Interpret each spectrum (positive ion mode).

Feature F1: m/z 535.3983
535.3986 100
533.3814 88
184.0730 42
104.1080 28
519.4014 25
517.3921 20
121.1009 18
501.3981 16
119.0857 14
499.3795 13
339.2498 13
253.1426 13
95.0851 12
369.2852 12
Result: By mass alone: 121.1009 C9H13+, 119.0857 C9H11+, 95.0851 C7H11+. Elutes at 601 s.

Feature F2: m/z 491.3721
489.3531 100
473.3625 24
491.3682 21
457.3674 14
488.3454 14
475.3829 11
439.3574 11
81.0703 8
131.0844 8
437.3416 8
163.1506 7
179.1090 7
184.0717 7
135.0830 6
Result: Main product ions: 473.3625 C30H49O4+, 437.3416 C30H45O2+, 81.0703 C6H9+. Tentative composition C30H51O5+. Elutes at 601 s.

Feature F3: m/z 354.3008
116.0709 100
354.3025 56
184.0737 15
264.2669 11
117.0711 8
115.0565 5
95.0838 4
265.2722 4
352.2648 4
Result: Ranked ion formulas (unconfirmed): C21H40NO3+ (score 0.48, explains 28%). By mass alone: 116.0709 C5H10NO2+. Elutes at 601 s.

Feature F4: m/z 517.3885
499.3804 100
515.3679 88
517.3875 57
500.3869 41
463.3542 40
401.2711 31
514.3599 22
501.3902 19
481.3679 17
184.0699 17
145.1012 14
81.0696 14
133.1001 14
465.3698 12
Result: The ion is C32H53O5+. Elutes at 602 s.

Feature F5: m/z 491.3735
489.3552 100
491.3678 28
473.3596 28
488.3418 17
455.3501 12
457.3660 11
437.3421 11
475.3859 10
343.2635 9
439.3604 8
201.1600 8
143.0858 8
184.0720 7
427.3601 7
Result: Fragment formulas: 437.3421 C30H45O2+, 343.2635 C23H35O2+. Tentative composition C30H51O5+. Elutes at 602 s.

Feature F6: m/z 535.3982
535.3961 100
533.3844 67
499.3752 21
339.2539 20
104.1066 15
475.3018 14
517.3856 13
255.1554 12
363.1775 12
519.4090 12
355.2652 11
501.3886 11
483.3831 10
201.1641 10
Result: Tentative composition C32H55O6+. Another ion of the same compound would help confirm this. Elutes at 602 s.

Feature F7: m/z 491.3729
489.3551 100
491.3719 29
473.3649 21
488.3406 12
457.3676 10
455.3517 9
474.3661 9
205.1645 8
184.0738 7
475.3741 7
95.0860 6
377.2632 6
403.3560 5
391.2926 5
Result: Fragment formulas: 455.3517 C30H47O3+, 95.0860 C7H11+. The ion is C30H51O5+. Elutes at 603 s.

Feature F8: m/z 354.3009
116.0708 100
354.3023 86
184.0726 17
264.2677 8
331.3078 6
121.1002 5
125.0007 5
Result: C21H40NO3+; most likely C21H39NO3 as [M+H]+. No structure assigned. Elutes at 603 s.

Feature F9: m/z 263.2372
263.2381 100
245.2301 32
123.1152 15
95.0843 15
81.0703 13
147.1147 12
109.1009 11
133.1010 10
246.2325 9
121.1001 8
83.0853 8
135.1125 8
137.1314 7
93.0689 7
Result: The ion is C18H31O+. This scan alone may not settle the call. Elutes at 604 s.

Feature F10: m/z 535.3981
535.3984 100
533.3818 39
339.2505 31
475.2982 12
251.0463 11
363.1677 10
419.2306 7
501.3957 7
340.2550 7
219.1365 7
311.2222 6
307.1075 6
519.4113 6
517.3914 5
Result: Tentative composition C32H55O6+. Another ion of the same compound would help confirm this. Elutes at 604 s.

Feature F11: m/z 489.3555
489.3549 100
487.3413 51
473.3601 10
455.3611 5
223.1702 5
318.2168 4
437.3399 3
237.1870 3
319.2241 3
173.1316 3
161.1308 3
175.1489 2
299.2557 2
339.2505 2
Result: Tentative composition C28H50NaO5+. Elutes at 604 s.

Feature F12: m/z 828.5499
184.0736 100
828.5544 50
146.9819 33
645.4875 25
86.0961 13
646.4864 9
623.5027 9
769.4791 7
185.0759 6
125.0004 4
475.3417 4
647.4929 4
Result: Tentative composition C46H80NNaO8P+. Likely class: Glycerophospholipids. Elutes at 605 s.

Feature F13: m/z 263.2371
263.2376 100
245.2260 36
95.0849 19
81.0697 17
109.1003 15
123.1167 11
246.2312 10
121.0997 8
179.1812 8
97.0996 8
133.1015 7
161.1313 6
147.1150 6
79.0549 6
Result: The ion is C18H31O+. Likely class: Fatty Acyls. Elutes at 605 s.

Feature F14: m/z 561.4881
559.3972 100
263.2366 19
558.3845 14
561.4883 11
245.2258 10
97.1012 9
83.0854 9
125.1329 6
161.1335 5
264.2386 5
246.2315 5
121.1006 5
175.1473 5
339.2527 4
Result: The ion is C36H65O4+. This scan alone may not settle the call. Some main peaks are unassigned, so the spectrum may be mixed. Elutes at 608 s.

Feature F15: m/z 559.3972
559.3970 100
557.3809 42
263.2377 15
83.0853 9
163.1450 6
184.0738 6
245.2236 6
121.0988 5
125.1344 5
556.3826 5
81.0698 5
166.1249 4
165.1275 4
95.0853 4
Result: Tentative composition C32H56NaO6+. This scan alone may not settle the call. Elutes at 609 s.

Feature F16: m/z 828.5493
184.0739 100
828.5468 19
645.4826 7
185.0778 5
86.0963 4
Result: Tentative composition C46H80NNaO8P+. Likely class: Glycerophospholipids. Elutes at 609 s.

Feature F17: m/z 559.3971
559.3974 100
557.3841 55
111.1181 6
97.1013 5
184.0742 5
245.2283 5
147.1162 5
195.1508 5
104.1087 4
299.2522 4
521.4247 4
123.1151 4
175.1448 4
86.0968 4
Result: Tentative composition C32H56NaO6+. Elutes at 610 s.

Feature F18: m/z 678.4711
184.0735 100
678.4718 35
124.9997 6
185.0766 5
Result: C35H69NO9P+; most likely C35H68NO9P as [M+H]+. No structure assigned. Likely class: Glycerophospholipids. Elutes at 612 s.

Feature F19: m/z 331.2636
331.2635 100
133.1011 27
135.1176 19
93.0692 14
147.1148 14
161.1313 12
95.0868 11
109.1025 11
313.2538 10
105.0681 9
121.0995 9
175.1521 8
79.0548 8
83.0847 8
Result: The ion is C22H35O2+. Elutes at 612 s.

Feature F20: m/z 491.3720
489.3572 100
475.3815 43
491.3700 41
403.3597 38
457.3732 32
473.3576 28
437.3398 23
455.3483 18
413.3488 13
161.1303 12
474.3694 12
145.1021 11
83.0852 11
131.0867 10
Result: The ion is C30H51O5+. This scan alone may not settle the call. Elutes at 613 s.

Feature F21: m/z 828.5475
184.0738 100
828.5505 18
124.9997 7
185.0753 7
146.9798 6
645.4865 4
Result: Tentative composition C46H80NNaO8P+. This scan alone may not settle the call. Elutes at 614 s.

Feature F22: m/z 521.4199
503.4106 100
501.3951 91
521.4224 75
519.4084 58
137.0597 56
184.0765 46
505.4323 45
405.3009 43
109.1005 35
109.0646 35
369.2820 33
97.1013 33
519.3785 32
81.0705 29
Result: Precursor loses H2O to 503.4106. By mass alone: 109.0646 C7H9O+, 97.1013 C7H13+. Elutes at 615 s.

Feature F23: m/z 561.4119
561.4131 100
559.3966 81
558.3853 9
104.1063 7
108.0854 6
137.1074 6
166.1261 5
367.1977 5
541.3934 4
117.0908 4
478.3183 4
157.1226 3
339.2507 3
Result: Tentative composition C32H58NaO6+. Another ion of the same compound would help confirm this. Elutes at 615 s.

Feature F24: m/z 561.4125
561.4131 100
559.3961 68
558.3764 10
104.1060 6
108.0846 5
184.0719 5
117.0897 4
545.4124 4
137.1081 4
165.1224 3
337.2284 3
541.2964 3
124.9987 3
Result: Tentative composition C32H58NaO6+. Another ion of the same compound would help confirm this. Elutes at 616 s.

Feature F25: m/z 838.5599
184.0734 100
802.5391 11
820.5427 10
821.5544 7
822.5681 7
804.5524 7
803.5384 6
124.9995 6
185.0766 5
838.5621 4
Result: C46H81NO10P+; most likely C46H80NO10P as [M+H]+. No structure assigned. Likely class: Glycerophospholipids. Elutes at 617 s.

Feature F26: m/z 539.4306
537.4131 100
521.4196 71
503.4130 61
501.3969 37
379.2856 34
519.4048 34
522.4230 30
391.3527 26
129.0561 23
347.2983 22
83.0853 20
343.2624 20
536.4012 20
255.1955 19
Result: Tentative composition C32H59O6+. This scan alone may not settle the call. Elutes at 617 s.

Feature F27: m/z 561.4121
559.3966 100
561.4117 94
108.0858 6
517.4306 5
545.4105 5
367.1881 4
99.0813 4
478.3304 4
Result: Tentative composition C32H58NaO6+. Another ion of the same compound would help confirm this. Elutes at 618 s.

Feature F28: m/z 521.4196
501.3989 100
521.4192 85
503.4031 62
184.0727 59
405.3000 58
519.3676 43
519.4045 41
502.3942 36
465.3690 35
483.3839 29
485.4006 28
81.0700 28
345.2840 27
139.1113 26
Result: By mass alone: 81.0700 C6H9+. Elutes at 618 s.

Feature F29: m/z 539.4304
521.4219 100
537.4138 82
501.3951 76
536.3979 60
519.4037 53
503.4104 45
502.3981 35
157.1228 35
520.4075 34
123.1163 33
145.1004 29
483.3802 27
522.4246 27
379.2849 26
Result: Assigned ions: 521.4219 C32H57O5+, 503.4104 C32H55O4+, 157.1228 C9H17O2+. Tentative composition C32H59O6+. Elutes at 618 s.

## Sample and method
Sample origin: Homo sapiens
MS platform: maXis 4G
Preparation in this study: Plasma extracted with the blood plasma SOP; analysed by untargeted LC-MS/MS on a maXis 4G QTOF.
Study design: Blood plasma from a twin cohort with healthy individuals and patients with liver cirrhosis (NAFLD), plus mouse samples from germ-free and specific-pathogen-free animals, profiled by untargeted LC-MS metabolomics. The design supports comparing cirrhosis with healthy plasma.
Material: blood plasma
Clinical group: healthy
Data set: Nobel twin study blood plasma
